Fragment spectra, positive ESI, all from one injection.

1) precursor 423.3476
* 57.074:8%
* 71.087:8%
* 85.102:6% = C6H13+
* 149.095:6%
* 151.075:28% = C9H11O2+
* 163.074:11%
* 165.090:43%
* 173.094:7%
* 177.091:38% = C11H13O2+
* 179.106:13% = C11H15O2+
* 187.112:5% = C13H15O+
* 191.108:13% = C12H15O2+
* 195.035:6%
* 195.102:8% = C11H15O3+
* 205.121:14%
* 209.118:6% = C12H17O3+
* 215.144:6% = C15H19O+
* 219.138:9% = C14H19O2+
* 229.157:8%
* 233.153:11%
* 235.177:6%
* 237.148:11% = C14H21O3+
* 251.165:9% = C15H23O3+
* 265.183:17%
* 275.199:6%
* 279.200:15%
* 293.210:12% = C18H29O3+
* 307.227:10% = C19H31O3+
* 321.240:6%
* 327.304:8% = C24H39+ (C2H8O4 lost)
* 335.264:7%
* 355.299:11% = C25H39O+ (CH8O3 lost)
* 373.310:30% = C25H41O2+ (CH6O2 lost)
* 391.320:20% = C25H43O3+ (CH4O lost)
* 405.335:29% = C26H45O3+ (H2O lost)
* 423.346:100% = precursor
ID: Tentative composition C26H47O4+. (p = 0.69). RT = 4.9 min

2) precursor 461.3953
* 59.063:8%
* 137.057:7%
* 149.094:13%
* 151.073:9%
* 153.058:20%
* 155.068:9%
* 159.118:10% = C12H15+
* 161.096:5% = C11H13O+
* 161.132:7% = C12H17+
* 163.074:15%
* 165.089:13%
* 173.093:11%
* 175.112:14% = C12H15O+
* 177.090:62% = C11H13O2+
* 179.108:12% = C11H15O2+
* 187.147:7% = C14H19+
* 191.109:9%
* 191.142:18%
* 195.036:37%
* 215.140:7%
* 221.149:8%
* 233.161:7%
* 267.057:16%
* 317.242:10%
* 373.315:12%
* 383.367:19% = C28H47+ (C2H6O3 lost)
* 387.362:24% = C27H47O+ (C3H6O2 lost)
* 401.392:7%
* 403.349:5%
* 411.363:28% = C29H47O+ (CH6O2 lost)
* 419.355:63% = C27H47O3+ (C3H6 lost)
* 426.368:28%
* 429.327:6%
* 429.374:100% = C29H49O2+ (CH4O lost)
* 443.340:6%
* 444.388:17%
ID: Tentative composition C30H53O3+. A better scan would help confirm this. (p = 0.86). RT = 5.1 min.
Structure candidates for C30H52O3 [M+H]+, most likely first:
- COC1Cc2c(C)c(O)c(C)c(C)c2OC1(C)CCCC(C)CCCC(C)CCCC(C)C 0.06
- COC(C)(CCCC(C)CCCC(C)CCCC(C)C)CCC1=C(C)C(=O)C(C)=C(C)C1=O 0.06
- COCc1c(C)c(C)c(O)c2c1OC(C)(CCCC(C)CCCC(C)CCCC(C)C)CC2 0.05
- COC12OC(C)(CCCC(C)CCCC(C)CCCC(C)C)CCC1=C(C)C(=O)C(C)=C2C 0.05
- COCc1c(C)c2c(c(C)c1O)CCC(C)(CCCC(C)CCCC(C)CCCC(C)C)O2 0.03
- not listed 0.75

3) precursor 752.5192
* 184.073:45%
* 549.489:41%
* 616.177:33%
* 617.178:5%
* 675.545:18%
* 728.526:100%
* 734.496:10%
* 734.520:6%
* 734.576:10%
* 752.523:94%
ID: Tentative composition C42H75NO8P+. RT = 5.2 min

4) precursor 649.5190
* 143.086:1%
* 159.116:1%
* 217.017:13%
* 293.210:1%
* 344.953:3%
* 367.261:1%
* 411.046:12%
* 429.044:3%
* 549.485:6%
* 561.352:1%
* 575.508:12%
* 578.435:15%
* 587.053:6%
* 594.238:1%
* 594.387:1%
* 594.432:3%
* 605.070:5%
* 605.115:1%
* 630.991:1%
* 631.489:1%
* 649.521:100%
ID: Tentative composition C43H69O4+. A better scan would help confirm this. RT = 5.2 min

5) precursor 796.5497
* 184.074:14% = C5H15NO4P+
* 411.050:2%
* 575.502:4% = C37H67O4+
* 578.438:3%
* 611.509:2%
* 624.501:4%
* 649.520:50%
* 796.548:100% = precursor
ID: Tentative composition C44H79NO9P+. A better scan would help confirm this. (p = 0.67). RT = 5.2 min

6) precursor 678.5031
* 184.073:37% = C5H15NO4P+
* 484.123:1%
* 617.181:2%
* 618.184:11%
* 678.508:100% = precursor
ID: A weak lead: PC 28:0, C36H72NO8P, [M+H]+. (p = 0.57). RT = 5.3 min

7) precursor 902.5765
* 184.073:3%
* 339.290:6% = C21H39O3+
* 617.175:3%
* 618.182:14%
* 625.518:100%
* 626.526:6% = C37H73NO4P+
* 627.527:28%
* 754.539:32% = C42H77NO8P+
* 812.213:15%
* 812.537:38% = C47H74NO10+ (H11O3P lost)
* 885.551:15% = C47H82O13P+ (NH3 lost)
* 902.576:27% = precursor
ID: Tentative composition C47H85NO13P+. Class: Glycerophospholipids. A better scan would help confirm this. (p = 0.80). RT = 5.4 min

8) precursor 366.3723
* 57.073:3%
* 69.071:2%
* 71.087:2%
* 83.086:3% = C6H11+
* 97.103:3%
* 111.083:2%
* 135.116:3%
* 142.122:2%
* 149.132:3% = C11H17+
* 153.127:3% = C10H17O+
* 163.152:2%
* 170.150:2%
* 177.162:2%
* 184.172:2%
* 198.182:2%
* 212.201:2%
* 240.240:2%
* 254.252:2%
* 296.298:3%
* 331.336:5% = C24H43+ (H2O + NH3 lost)
* 340.295:4%
* 340.358:50% = C22H46NO+ (C2H2 lost)
* 340.402:2%
* 349.351:13%
* 366.373:100% = precursor
ID: Probably FA 24:1 amide, C24H47NO, as [M+H]+. A better scan would help confirm this. (p = 0.70). RT = 5.4 min

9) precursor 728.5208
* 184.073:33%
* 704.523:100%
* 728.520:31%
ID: Tentative composition C40H75NO8P+. RT = 5.4 min

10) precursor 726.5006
* 146.982:5% = C2H5NaO4P+
* 184.074:2%
* 313.275:7% = C19H37O3+
* 431.365:3%
* 431.387:8%
* 469.366:61%
* 489.402:11%
* 505.397:5%
* 505.460:3%
* 521.453:4% = C31H62NaO4+
* 529.474:9%
* 543.439:8%
* 571.472:65%
* 585.479:3%
* 597.483:4%
* 599.349:3%
* 599.498:30%
* 653.458:12% = C37H66O7P+ (CH8NNaO lost)
* 653.485:5%
* 667.423:7%
* 712.446:3%
* 712.525:71%
* 712.600:6%
* 724.226:2%
* 726.501:100% = precursor
ID: Tentative composition C38H74NNaO8P+. Class: Glycerophospholipids. A better scan would help confirm this. (p = 0.80). RT = 5.4 min

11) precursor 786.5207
* 184.073:22%
* 601.519:61%
* 645.489:45%
* 742.538:7% = C39H78NNaO8P+ (CO2 lost)
* 754.542:99%
* 786.521:100% = precursor
ID: Tentative composition C40H78NNaO10P+. Another ion of the same compound would help confirm this. (p = 0.64). RT = 5.5 min

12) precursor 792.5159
* 184.073:9% = C5H15NO4P+
* 310.273:5% = C19H36NO2+
* 385.273:26%
* 601.519:100% = C39H69O4+
* 603.527:4%
* 645.488:70%
* 754.536:54%
* 786.520:95%
* 786.602:15%
ID: Tentative composition C44H75NO9P+. Class: Glycerophospholipids. A better scan would help confirm this. (p = 0.89). RT = 5.5 min

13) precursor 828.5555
* 184.073:18% = C5H15NO4P+
* 385.277:4%
* 601.521:7% = C39H69O4+
* 617.453:5%
* 627.534:1%
* 645.483:7%
* 741.443:4%
* 742.547:5%
* 754.539:5%
* 768.470:1%
* 769.474:2%
* 786.528:7%
* 786.606:2%
* 792.525:12%
* 800.527:30% = C46H75NO8P+ (C2H4 lost)
* 800.576:18%
* 828.553:100% = precursor
ID: Tentative composition C48H79NO8P+. A better scan would help confirm this. (p = 0.71). RT = 5.5 min

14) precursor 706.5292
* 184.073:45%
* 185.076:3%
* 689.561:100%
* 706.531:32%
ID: Ion formula C38H75NO8P+; adduct and structure open. What was isolated is the M+2 isotope of that ion. RT = 5.5 min

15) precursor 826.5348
* 146.982:1%
* 184.073:3%
* 544.340:4%
* 621.491:1%
* 625.521:7%
* 626.529:1%
* 632.171:2%
* 643.472:15%
* 756.545:2%
* 767.464:14% = C43H69NaO8P+ (C3H9N lost)
* 768.546:1%
* 782.571:1%
* 804.555:12%
* 808.588:4%
* 814.596:14%
* 823.921:1%
* 826.540:100% = precursor
ID: A weak lead: PC 38:7, C46H78NO8P, [M+Na]+. A better scan would help confirm this. (p = 0.68). RT = 5.5 min

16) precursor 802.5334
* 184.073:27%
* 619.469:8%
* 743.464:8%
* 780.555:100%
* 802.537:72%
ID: Tentative composition C44H78NNaO8P+. Some main peaks are unassigned, so the spectrum may be mixed. RT = 5.5 min

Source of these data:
Source: Rattus norvegicus
Preparation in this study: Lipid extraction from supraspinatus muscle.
Sample: material: supraspinatus muscle; time: 30 days after surgery; setting: left shoulder; health: rotator cuff tear
Title: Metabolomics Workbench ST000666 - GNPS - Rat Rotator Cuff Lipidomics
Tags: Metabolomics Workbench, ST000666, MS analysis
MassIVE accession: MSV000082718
